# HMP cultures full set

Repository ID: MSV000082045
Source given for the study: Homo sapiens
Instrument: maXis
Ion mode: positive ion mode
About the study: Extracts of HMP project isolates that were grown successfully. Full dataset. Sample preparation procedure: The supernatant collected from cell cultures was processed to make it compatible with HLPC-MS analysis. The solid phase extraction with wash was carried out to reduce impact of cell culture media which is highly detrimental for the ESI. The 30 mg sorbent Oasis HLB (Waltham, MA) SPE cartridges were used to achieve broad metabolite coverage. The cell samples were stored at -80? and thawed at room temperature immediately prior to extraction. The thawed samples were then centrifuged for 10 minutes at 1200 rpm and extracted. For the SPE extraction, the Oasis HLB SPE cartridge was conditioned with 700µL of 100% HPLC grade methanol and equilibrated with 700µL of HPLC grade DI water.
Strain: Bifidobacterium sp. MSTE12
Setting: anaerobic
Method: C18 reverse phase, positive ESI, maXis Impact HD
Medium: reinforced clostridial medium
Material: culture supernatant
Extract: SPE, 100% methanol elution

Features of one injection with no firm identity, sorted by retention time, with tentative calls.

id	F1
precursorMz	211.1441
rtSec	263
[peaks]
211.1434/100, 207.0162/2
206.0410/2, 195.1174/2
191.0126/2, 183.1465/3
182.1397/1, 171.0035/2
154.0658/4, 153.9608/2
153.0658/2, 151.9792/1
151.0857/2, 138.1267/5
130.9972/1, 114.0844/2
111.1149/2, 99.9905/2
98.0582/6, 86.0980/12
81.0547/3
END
C11H19N2O2+; most likely C11H18N2O2 as [M+H]+. No structure assigned.

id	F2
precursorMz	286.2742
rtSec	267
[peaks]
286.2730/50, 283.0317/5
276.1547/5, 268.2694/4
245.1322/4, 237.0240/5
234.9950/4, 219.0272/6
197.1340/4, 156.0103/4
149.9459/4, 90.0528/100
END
Tentative composition C17H36NO2+. This scan alone may not settle the call. Much of the strong signal is not assigned to this ion.

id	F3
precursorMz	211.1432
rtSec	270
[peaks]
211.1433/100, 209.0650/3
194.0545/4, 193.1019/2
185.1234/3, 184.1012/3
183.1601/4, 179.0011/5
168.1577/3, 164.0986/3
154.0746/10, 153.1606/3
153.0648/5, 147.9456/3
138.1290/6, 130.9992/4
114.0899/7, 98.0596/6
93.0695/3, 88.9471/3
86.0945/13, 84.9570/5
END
Composition C11H19N2O2+; not identified further.

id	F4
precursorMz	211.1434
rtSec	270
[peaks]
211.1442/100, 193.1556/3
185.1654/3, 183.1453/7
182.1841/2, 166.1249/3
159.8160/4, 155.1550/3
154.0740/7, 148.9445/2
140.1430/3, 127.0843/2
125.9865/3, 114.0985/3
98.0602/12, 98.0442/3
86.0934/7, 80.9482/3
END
[M+H]+ of C11H18N2O2; a weak lead is Cyclo(proline-leucine), CC(C)CC1NC(=O)C2CCCN2C1=O or something close to it.

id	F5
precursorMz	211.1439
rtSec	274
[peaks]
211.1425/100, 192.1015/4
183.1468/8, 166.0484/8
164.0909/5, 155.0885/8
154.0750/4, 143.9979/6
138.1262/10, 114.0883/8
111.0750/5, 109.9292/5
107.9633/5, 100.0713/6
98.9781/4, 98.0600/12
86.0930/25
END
Composition C11H19N2O2+; not identified further.

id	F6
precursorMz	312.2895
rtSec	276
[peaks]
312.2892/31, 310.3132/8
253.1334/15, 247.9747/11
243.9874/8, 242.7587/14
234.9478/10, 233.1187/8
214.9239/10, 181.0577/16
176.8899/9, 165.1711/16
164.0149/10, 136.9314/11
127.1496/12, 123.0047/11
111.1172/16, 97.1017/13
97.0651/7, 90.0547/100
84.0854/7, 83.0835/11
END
C19H38NO2+; most likely C19H37NO2 as [M+H]+. No structure assigned.

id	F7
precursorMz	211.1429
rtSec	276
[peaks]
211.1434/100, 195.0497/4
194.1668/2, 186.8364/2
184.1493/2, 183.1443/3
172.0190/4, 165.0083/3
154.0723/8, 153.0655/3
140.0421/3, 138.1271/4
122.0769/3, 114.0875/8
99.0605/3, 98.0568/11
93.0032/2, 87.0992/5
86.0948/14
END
[M+H]+ of C11H18N2O2; a weak lead is Cyclo(proline-leucine), CC(C)CC1NC(=O)C2CCCN2C1=O or something close to it.

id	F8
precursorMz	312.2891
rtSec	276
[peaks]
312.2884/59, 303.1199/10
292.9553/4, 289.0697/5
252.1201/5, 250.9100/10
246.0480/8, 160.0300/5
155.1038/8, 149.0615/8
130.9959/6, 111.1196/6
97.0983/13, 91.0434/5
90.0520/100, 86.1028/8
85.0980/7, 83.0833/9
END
Tentative composition C19H38NO2+. Much of the strong signal is not assigned to this ion.

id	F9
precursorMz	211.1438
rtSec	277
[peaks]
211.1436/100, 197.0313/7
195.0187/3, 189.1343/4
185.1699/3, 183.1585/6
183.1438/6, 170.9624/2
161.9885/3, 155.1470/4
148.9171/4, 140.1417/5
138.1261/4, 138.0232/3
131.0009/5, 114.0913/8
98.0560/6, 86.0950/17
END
[M+H]+ of C11H18N2O2; a weak lead is Cyclo(proline-leucine), CC(C)CC1NC(=O)C2CCCN2C1=O or something close to it.

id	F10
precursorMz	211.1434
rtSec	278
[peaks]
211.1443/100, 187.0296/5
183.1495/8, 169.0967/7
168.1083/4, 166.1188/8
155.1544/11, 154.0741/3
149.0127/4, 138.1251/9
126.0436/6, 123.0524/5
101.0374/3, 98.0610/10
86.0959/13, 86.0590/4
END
[M+H]+ of C11H18N2O2; a weak lead is Cyclo(proline-leucine), CC(C)CC1NC(=O)C2CCCN2C1=O or something close to it.

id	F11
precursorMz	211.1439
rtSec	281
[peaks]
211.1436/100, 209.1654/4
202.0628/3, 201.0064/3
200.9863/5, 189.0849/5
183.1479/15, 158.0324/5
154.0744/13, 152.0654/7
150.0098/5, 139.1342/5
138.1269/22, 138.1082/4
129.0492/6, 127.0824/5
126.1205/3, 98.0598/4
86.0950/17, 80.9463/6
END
[M+H]+ of C11H18N2O2; a weak lead is Cyclo(proline-leucine), CC(C)CC1NC(=O)C2CCCN2C1=O or something close to it.

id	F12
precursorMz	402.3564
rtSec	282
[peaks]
402.3558/100 precursor, 285.2744/5
284.2666/24, 283.2632/94 C18H35O2+
END
[M]+ of C23H48NO4; a weak lead is 2-hexadecanoyloxyethyl-bis(2-hydroxyethyl)-methylazanium, CCCCCCCCCCCCCCCC(=O)OCC[N+](C)(CCO)CCO or something close to it. This scan alone may not settle the call. Estimated probability 0.64.
Ranked candidates: 2-hexadecanoyloxyethyl-bis(2-hydroxyethyl)-methylazanium, CCCCCCCCCCCCCCCC(=O)OCC[N+](C)(CCO)CCO as [M]+ 64% | 2-[2-[2-(methylamino)ethoxy]ethoxy]ethyl hexadecanoate, CCCCCCCCCCCCCCCC(=O)OCCOCCOCCNC as [M+H]+ 3% | other 33%

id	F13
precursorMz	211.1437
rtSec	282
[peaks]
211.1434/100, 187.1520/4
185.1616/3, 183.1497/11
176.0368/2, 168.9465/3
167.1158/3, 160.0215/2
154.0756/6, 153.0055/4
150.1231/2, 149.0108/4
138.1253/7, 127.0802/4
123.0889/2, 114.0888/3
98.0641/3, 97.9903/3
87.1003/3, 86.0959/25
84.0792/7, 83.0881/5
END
[M+H]+ of C11H18N2O2; a weak lead is Cyclo(proline-leucine), CC(C)CC1NC(=O)C2CCCN2C1=O or something close to it.

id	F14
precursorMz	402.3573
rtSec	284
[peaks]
402.3573/100 precursor, 284.2665/14
283.2624/80 C18H35O2+
END
Composition C23H48NO4+; not identified further. This scan alone may not settle the call. Estimated probability 0.96.
Ranked candidates: 2-hexadecanoyloxyethyl-bis(2-hydroxyethyl)-methylazanium, CCCCCCCCCCCCCCCC(=O)OCC[N+](C)(CCO)CCO as [M]+ 44% | 2-[2-[2-(methylamino)ethoxy]ethoxy]ethyl hexadecanoate, CCCCCCCCCCCCCCCC(=O)OCCOCCOCCNC as [M+H]+ 5% | other 51%

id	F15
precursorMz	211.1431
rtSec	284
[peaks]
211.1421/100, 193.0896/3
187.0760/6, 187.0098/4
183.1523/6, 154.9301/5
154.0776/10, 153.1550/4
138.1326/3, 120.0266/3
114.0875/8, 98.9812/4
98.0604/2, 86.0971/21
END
[M+H]+ of C11H18N2O2; a weak lead is Cyclo(proline-leucine), CC(C)CC1NC(=O)C2CCCN2C1=O or something close to it.
